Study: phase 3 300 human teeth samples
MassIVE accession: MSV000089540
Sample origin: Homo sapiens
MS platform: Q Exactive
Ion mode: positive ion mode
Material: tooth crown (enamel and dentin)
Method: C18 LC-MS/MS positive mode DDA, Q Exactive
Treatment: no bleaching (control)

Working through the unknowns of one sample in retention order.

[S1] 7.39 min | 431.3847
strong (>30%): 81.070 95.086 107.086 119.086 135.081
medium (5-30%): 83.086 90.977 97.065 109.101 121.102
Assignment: Formula candidates: C24H51N2O4+ (score 0.52, explains 87%). Assuming C24H51N2O4+: main product ions: 135.081 C9H11O+, 121.102 C9H13+, 119.086 C9H11+, 109.101 C8H13+, 107.086 C8H11+, 97.065 C6H9O+, 95.086 C7H11+, 83.086 C6H11+, 81.070 C6H9+.

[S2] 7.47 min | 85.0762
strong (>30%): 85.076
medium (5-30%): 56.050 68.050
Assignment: C4H9N2+; most likely C4H8N2 as [M+H]+. No structure assigned. This scan alone may not settle the call. Confidence 0.87.
Ranked candidates for C4H8N2 [M+H]+: (2-iminocyclopropyl)methanamine, N=C1CC1CN, p=0.07; cyclobut-2-ene-1,2-diamine, NC1=CCC1N, p=0.03; none of these, p=0.90
Annotated peaks: 85.076 C4H9N2+ precursor; 68.050 C4H6N+ loss of NH3; 56.050 C3H6N+ loss of CH3N

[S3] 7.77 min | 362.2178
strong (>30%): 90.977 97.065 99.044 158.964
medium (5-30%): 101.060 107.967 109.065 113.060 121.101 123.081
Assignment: Tentative composition C17H32NO7+. This scan alone may not settle the call. Confidence 0.71.
Annotated peaks: 123.081 C8H11O+; 121.101 C9H13+; 113.060 C6H9O2+; 109.065 C7H9O+; 101.060 C5H9O2+; 99.044 C5H7O2+; 97.065 C6H9O+
